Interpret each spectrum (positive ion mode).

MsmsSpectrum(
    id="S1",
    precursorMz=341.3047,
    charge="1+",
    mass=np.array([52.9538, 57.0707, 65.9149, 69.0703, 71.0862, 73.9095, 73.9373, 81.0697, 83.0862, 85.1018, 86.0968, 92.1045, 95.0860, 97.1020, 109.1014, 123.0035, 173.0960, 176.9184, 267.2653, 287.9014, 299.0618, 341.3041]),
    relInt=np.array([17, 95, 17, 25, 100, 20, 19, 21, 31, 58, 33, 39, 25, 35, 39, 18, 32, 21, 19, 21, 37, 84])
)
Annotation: No annotation. RT 1.7 min. CE 30.

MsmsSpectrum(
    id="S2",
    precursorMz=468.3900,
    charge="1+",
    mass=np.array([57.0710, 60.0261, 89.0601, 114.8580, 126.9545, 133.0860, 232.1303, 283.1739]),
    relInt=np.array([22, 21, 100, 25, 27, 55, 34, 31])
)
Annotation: Tentatively Hexaethylene glycol monododecyl ether, CCCCCCCCCCCCOCCOCCOCCOCCOCCOCCO or a related isomer (C24H50O7, [M+NH4]+). Likely class: Organooxygen compounds. A better scan would help confirm this. Estimated probability 0.52. RT 1.7 min. CE 30.
Candidates for C24H50O7 [M+NH4]+, with the chance of each: Hexaethylene glycol monododecyl ether, CCCCCCCCCCCCOCCOCCOCCOCCOCCOCCO, p=0.52; none of these, p=0.48

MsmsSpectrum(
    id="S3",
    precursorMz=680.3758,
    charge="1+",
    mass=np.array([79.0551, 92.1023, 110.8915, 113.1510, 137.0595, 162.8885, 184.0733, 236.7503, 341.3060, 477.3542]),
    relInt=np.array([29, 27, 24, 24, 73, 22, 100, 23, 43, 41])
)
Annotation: Formula candidates: C37H55NNaO9+ 0.09. RT 1.7 min. CE 30.

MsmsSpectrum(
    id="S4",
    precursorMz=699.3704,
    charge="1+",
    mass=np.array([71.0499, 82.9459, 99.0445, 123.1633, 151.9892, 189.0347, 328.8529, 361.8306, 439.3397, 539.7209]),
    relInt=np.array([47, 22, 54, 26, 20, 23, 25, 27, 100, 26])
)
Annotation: Formula candidates: C37H56NaO11+ 0.12. RT 1.8 min. CE 30.

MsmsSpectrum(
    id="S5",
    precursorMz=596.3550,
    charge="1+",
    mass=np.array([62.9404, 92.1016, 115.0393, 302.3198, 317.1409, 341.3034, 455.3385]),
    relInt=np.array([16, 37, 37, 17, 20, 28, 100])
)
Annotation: Tentative composition C28H55NO10P+. Another ion of the same compound would help confirm this. Estimated probability 0.69. RT 1.8 min. CE 30.
Annotated peaks: 115.0393 C5H7O3+; 455.3385 C26H47O6+ (C2H8NO4P lost)

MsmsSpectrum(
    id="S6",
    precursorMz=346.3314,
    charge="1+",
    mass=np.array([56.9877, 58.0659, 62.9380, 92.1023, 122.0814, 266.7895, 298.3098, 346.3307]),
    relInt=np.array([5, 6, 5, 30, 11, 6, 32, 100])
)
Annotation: Tentative composition C20H44NO3+. RT 1.8 min. CE 30.

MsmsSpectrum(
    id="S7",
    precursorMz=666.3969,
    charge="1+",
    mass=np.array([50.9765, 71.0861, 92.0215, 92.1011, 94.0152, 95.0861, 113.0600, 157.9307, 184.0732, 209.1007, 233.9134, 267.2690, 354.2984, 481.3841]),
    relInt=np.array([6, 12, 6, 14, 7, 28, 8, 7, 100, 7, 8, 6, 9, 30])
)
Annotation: No confident match or formula. RT 1.8 min. CE 30.

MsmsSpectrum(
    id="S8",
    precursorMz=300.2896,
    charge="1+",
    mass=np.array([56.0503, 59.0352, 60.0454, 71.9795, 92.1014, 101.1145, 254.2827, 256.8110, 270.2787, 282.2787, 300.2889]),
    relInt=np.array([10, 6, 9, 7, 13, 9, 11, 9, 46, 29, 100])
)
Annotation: Ion formula C18H38NO2+; adduct and structure open. RT 1.9 min. CE 30.

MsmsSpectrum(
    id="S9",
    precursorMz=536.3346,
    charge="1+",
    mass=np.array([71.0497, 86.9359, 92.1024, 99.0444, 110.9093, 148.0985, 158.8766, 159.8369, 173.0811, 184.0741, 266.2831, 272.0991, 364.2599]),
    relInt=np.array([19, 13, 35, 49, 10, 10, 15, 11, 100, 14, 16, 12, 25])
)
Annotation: Tentative composition C26H51NO8P+. A better scan would help confirm this. Estimated probability 0.70. RT 1.9 min. CE 30.
Annotated peaks: 71.0497 C4H7O+; 99.0444 C5H7O2+; 173.0811 C8H13O4+; 184.0741 C5H15NO4P+

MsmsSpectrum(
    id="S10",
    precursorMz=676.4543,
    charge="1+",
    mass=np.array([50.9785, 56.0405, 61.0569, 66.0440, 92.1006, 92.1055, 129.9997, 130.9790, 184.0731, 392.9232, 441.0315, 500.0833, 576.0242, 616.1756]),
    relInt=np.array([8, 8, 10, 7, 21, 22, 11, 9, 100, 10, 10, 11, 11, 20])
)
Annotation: C35H67NO9P+; most likely C35H66NO9P as [M+H]+. No structure assigned. Much of the strong signal is not assigned to this ion. RT 1.9 min. CE 30.

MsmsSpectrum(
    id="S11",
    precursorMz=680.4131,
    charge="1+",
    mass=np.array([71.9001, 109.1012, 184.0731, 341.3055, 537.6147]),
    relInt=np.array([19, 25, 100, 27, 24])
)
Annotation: Formula candidates: C33H63NO11P+ 0.55. The first would be C33H62NO11P as [M+H]+. If C33H63NO11P+: assigned ions: 341.3055 C21H41O3+, 184.0731 C5H15NO4P+, 109.1012 C8H13+. RT 1.9 min. CE 30.

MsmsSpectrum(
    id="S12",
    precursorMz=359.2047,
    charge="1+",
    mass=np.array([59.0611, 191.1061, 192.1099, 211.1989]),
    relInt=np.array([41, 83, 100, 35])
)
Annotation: Ion formula C21H28NO4+; adduct and structure open. What was isolated is the M+1 isotope of that ion. RT 2.0 min. CE 30.

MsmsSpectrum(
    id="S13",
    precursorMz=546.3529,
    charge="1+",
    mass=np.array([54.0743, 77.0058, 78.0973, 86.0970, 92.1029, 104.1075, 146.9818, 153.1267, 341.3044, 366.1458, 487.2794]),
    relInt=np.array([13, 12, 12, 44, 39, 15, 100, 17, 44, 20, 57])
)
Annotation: Tentatively the lipid PC O-18:0 (C26H54NO7P, [M+Na]+). Estimated probability 0.64. RT 2.0 min. CE 30.
Annotated peaks: 86.0970 C5H12N+; 104.1075 C5H14NO+; 146.9818 C2H5NaO4P+; 487.2794 C23H45NaO7P+ (C3H9N lost)

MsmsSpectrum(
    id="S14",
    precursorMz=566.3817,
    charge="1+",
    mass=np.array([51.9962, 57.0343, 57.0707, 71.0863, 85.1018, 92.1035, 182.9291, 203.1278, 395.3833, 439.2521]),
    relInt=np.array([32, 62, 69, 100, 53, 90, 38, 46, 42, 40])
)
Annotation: Tentative composition C28H57NO8P+. Estimated probability 0.60. RT 2.0 min. CE 30.
Annotated peaks: 57.0343 C3H5O+; 57.0707 C4H9+; 71.0863 C5H11+; 85.1018 C6H13+; 203.1278 C10H19O4+

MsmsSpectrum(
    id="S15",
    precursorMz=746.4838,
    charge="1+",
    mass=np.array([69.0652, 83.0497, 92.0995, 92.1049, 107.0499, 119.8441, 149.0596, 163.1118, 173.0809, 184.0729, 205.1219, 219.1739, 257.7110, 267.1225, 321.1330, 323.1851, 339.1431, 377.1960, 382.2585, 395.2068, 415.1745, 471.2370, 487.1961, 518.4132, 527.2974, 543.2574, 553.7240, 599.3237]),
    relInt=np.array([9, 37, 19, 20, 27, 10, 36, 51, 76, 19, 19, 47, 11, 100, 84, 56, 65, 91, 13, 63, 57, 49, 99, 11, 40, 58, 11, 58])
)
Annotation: C42H68NO10+; most likely C42H64O10 as [M+NH4]+. No structure assigned. Likely class: Benzene and substituted derivatives. Estimated probability 0.85. RT 2.0 min. CE 30.
Annotated peaks: 83.0497 C5H7O+; 107.0499 C7H7O+; 149.0596 C9H9O2+; 163.1118 C11H15O+; 173.0809 C8H13O4+; 184.0729 C9H12O4+•; 267.1225 C14H19O5+; 321.1330 C17H21O6+; 323.1851 C18H27O5+; 377.1960 C21H29O6+; 382.2585 C21H36NO5+; 395.2068 C21H31O7+; 518.4132 C36H54O2+•
Candidates for C42H64O10 [M+NH4]+, with the chance of each: CC(C)(C)c1cc(CCC(=O)OCC(CO)(COC(=O)CCO)COC(=O)CCc2cc(C(C)(C)C)c(O)c(C(C)(C)C)c2)cc(C(C)(C)C)c1O (in silico), p=0.06; CC(C)(C)c1cc(CCC(=O)OCC(CO)(COCCC(=O)O)COC(=O)CCc2cc(C(C)(C)C)c(O)c(C(C)(C)C)c2)cc(C(C)(C)C)c1O (in silico), p=0.06; none of these, p=0.88

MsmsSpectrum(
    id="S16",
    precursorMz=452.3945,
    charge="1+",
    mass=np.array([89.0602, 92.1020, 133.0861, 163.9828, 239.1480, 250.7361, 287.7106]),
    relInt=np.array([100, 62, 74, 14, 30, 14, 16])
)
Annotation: C24H54NO6+; most likely C24H50O6 as [M+NH4]+. No structure assigned. Likely class: Organooxygen compounds. A better scan would help confirm this. Estimated probability 0.91. RT 2.0 min. CE 30.
Candidates for C24H50O6 [M+NH4]+, with the chance of each: CCCCCCCCCCCCCCOCCOCCOCCOCCOCCO, p=0.28; CCCCCCCCCCCCC(C)OCCOCCOCCOCCOCCO (in silico), p=0.06; none of these, p=0.66

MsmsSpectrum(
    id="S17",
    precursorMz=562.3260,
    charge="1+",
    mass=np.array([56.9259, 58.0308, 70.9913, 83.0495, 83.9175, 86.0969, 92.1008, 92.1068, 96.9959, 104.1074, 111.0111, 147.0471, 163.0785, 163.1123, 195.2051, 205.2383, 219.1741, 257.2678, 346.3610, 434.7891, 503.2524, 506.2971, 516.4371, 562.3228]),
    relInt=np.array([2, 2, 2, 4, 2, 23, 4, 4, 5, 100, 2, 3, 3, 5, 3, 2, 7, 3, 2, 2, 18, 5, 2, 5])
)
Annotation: Probably LPC 18:0, C26H54NO7P, as [M+K]+. Estimated probability 0.71. RT 2.0 min. CE 30.
Annotated peaks: 86.0969 C5H12N+; 104.1074 C5H14NO+; 163.1123 C11H15O+; 219.1741 C15H23O+; 562.3228 C26H54KNO7P+ precursor

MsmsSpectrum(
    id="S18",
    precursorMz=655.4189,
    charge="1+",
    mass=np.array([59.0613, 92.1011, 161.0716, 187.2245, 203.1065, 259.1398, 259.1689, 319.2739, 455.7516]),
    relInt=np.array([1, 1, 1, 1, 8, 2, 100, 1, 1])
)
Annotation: Formula candidates: C33H60N4O7P+ 0.24. RT 2.0 min. CE 30.

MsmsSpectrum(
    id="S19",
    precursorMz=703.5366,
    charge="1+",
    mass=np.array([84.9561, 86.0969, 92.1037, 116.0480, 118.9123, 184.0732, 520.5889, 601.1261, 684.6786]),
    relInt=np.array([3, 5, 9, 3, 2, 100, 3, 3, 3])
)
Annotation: Tentatively the lipid PC O-30:3 (C38H72NO7P, [M+NH4]+). A better scan would help confirm this. Estimated probability 0.69. RT 2.0 min. CE 30.
Annotated peaks: 86.0969 C5H12N+; 184.0732 C5H15NO4P+

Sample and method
Sample origin: Homo sapiens
Mass spectrometer: Thermo Q Exactive Orbitrap
Study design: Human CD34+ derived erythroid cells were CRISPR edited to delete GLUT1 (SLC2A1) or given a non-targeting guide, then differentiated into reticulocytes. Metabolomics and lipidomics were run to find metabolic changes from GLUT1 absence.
Run details: method: lipidomics, positive mode; extract: MeOH:MeCN:H2O (5:3:2); material: cultured CD34+-derived reticulocytes
Project: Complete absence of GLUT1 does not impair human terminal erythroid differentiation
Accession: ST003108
